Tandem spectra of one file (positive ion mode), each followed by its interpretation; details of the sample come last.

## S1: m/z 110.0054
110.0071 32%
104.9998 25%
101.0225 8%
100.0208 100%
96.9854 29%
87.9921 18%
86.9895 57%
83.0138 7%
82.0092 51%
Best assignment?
Tentative composition C5H4NS+. Another ion of the same compound would help confirm this. Much of the strong signal is not assigned to this ion. Retention time: 13 s.

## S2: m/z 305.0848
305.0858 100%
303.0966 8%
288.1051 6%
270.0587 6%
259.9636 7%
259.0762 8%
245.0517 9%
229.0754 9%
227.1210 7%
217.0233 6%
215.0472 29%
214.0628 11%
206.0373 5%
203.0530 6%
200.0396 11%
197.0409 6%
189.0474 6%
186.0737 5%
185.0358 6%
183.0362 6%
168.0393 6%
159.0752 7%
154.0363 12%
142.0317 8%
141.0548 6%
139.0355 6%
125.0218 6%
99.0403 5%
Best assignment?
Mass differences fit CH2O2 to 259.0762, C6H12O6 to 125.0218. No formula scored well. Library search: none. Retention time: 15 s.

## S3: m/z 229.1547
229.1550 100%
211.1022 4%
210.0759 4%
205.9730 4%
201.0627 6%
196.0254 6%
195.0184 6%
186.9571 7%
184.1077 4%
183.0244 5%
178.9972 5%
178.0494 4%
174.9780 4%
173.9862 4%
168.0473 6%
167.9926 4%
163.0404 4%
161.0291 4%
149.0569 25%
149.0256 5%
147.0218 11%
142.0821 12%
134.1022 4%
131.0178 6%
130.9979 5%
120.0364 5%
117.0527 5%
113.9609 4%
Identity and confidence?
Fragments with one fitting formula: 117.0527 C5H9O3+. No formula scored well. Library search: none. Retention time: 16 s.

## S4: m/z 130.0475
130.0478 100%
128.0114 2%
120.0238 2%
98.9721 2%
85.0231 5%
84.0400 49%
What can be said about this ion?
Ion formula C3H9NNaO3+; adduct and structure open. A better scan would help confirm this. Retention time: 20 s.
Peak assignments: 84.0400 = C2H7NNaO+ loss of CH2O2 | 130.0478 = precursor

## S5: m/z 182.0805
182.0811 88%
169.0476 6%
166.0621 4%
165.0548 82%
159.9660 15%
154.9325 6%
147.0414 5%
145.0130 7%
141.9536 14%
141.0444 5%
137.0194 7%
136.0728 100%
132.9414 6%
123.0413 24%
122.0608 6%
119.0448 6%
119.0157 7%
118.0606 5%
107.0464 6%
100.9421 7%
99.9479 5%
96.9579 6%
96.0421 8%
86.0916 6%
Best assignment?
Ion formula C9H12NO3+; adduct and structure open. A better scan would help confirm this. Retention time: 21 s.

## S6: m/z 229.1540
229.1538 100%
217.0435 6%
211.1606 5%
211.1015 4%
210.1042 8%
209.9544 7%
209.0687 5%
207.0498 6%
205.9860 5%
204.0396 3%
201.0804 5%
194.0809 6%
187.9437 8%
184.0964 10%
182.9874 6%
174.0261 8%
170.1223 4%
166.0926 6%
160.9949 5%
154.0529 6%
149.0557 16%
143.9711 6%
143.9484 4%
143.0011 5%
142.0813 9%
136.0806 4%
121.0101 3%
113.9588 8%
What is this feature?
Tentative composition C11H21N2O3+. This spectrum alone may not be enough to confirm it. Retention time: 21 s.

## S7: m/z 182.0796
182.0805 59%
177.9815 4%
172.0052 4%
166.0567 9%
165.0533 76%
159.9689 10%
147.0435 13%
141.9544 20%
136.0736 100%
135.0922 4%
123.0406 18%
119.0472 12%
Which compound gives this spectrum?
Tyrosine, NC(Cc1ccc(O)cc1)C(=O)O; C9H11NO3, [M+H]+. No standard was run. Likely class: Carboxylic acids and derivatives. A better scan would help confirm this. Retention time: 22 s.
Ranked candidates for C9H11NO3 [M+H]+: Tyrosine, NC(Cc1ccc(O)cc1)C(=O)O 91% | something else 9%
Peak assignments: 119.0472 = C8H7O+ loss of CH5NO2 | 136.0736 = C8H10NO+ tyrosine immonium | 147.0435 = C9H7O2+ loss of H2O + NH3 | 165.0533 = C9H9O3+ loss of NH3 | 182.0805 = precursor

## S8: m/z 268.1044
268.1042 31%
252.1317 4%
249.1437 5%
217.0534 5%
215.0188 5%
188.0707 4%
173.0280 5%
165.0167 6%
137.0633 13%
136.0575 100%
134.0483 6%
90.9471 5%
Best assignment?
[M+H]+ of C10H13N5O4; a weak lead is Adenosine, Nc1ncnc2c1ncn2C1OC(CO)C(O)C1O or something close to it. A better scan would help confirm this. Retention time: 22 s.
Ranked candidates for C10H13N5O4 [M+H]+: Adenosine, Nc1ncnc2c1ncn2C1OC(CO)C(O)C1O 30% | something else 70%
Peak assignments: 173.0280 = C4H5N4O4+ loss of C6H9N | 268.1042 = precursor

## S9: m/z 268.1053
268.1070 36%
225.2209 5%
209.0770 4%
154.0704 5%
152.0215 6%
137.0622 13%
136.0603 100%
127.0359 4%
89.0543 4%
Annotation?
[M+H]+ of C10H13N5O4; a weak lead is Adenosine, Nc1ncnc2c1ncn2C1OC(CO)C(O)C1O or something close to it. A better scan would help confirm this. Retention time: 23 s.
Ranked candidates for C10H13N5O4 [M+H]+: Adenosine, Nc1ncnc2c1ncn2C1OC(CO)C(O)C1O 30% | something else 70%
Peak assignments: 154.0704 = C5H8N5O+ loss of C5H6O3

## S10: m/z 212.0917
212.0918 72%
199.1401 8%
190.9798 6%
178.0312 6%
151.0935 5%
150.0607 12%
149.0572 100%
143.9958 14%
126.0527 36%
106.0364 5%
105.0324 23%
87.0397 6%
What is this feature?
Tentative composition C10H14NO4+. Retention time: 29 s.

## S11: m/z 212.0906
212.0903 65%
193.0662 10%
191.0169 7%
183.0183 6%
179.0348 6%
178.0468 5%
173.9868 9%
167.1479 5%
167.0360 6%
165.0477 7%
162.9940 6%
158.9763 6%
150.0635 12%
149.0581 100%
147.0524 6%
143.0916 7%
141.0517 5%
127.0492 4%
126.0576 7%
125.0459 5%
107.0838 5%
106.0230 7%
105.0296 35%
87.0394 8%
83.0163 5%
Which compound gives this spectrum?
Ion C10H14NO4+, likely [M+NH4]+ of C10H10O4; structure open. A better scan would help confirm this. Retention time: 30 s.
Ranked candidates for C10H10O4 [M+NH4]+: 2-formyloxyethyl benzoate, O=COCCOC(=O)c1ccccc1 (in silico) 14% | something else 86%
Peak assignments: 107.0838 = C8H11+ loss of C2H3NO4 | 149.0581 = C9H9O2+ loss of CH5NO2 | 212.0903 = precursor

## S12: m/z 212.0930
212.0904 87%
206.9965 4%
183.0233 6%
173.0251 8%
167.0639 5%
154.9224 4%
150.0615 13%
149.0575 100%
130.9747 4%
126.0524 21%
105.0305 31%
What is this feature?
Tentative composition C10H14NO4+. Retention time: 32 s.
Ranked candidates for C10H10O4 [M+NH4]+: 2-formyloxyethyl benzoate, O=COCCOC(=O)c1ccccc1 (in silico) 15% | something else 85%
Peak assignments: 149.0575 = C9H9O2+ loss of CH5NO2 | 212.0904 = precursor

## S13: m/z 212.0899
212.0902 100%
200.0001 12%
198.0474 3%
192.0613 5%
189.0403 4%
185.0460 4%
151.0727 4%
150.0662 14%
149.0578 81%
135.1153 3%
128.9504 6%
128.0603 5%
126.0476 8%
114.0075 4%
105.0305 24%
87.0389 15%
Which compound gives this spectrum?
Ion C10H14NO4+, likely [M+NH4]+ of C10H10O4; structure open. Retention time: 33 s.
Ranked candidates for C10H10O4 [M+NH4]+: 2-formyloxyethyl benzoate, O=COCCOC(=O)c1ccccc1 (in silico) 19% | something else 81%
Peak assignments: 149.0578 = C9H9O2+ loss of CH5NO2 | 212.0902 = precursor

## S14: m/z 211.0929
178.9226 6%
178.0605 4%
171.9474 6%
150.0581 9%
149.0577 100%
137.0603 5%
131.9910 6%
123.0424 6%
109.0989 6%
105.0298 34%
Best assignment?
Tentative composition C9H16NaO4+. A better scan would help confirm this. Retention time: 55 s.
Peak assignments: 105.0298 = C5H6NaO+ loss of C4H10O3 | 137.0603 = C8H9O2+ loss of CH7NaO2

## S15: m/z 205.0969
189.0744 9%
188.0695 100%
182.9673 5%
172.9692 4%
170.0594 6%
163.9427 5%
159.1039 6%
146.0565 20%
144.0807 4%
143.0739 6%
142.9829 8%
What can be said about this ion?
[M+H]+ of C11H12N2O2, probably Tryptophan, NC(Cc1c[nH]c2ccccc12)C(=O)O. Likely class: Indoles and derivatives. Retention time: 82 s.
Ranked candidates for C11H12N2O2 [M+H]+: Tryptophan, NC(Cc1c[nH]c2ccccc12)C(=O)O 76% | something else 24%
Peak assignments: 144.0807 = C10H10N+ loss of CH3NO2 | 170.0594 = C11H8NO+ loss of H2O + NH3 | 188.0695 = C11H10NO2+ loss of NH3

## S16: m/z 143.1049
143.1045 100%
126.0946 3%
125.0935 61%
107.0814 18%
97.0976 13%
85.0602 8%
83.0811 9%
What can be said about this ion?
Tentative composition C8H15O2+. A better scan would help confirm this. Retention time: 90 s.

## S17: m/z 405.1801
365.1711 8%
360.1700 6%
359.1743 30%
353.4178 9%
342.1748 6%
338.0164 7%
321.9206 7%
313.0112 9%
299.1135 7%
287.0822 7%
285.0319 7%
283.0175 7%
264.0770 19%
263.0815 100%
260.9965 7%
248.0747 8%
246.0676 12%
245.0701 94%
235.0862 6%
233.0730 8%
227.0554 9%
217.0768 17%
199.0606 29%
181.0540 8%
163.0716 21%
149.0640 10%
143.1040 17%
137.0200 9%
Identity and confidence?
Tentative composition C24H25N2O4+. A better scan would help confirm this. Retention time: 92 s.
Peak assignments: 163.0716 = C5H11N2O4+ | 217.0768 = C15H9N2+ loss of C9H16O4 | 235.0862 = C15H11N2O+ loss of C9H14O3 | 245.0701 = C16H9N2O+ loss of C8H16O3 | 359.1743 = C23H23N2O2+ loss of CH2O2 | 365.1711 = C23H25O4+ loss of CN2

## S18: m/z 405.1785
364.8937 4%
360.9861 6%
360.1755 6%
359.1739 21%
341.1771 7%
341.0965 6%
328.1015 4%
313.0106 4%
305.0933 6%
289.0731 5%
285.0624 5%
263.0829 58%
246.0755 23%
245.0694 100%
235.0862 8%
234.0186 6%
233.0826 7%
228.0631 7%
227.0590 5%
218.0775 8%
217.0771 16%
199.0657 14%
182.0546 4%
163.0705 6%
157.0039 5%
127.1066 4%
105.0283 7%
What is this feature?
Tentative composition C24H25N2O4+. A better scan would help confirm this. Retention time: 94 s.
Peak assignments: 105.0283 = C2H5N2O3+ | 163.0705 = C5H11N2O4+ | 217.0771 = C15H9N2+ loss of C9H16O4 | 228.0631 = C13H10NO3+ loss of C11H15NO | 235.0862 = C15H11N2O+ loss of C9H14O3 | 245.0694 = C16H9N2O+ loss of C8H16O3 | 359.1739 = C23H23N2O2+ loss of CH2O2

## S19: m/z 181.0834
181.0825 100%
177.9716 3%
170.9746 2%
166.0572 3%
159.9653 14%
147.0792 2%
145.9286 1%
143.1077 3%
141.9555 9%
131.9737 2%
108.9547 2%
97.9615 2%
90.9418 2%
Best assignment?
Likely inorganic or metal-containing ion. A better scan would help confirm this. Retention time: 106 s.

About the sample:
Organism or sample type: Homo sapiens
Acquired on: maXis
Run details: clinical group: healthy; material: skin
Title: DrugMetabolism
Keywords: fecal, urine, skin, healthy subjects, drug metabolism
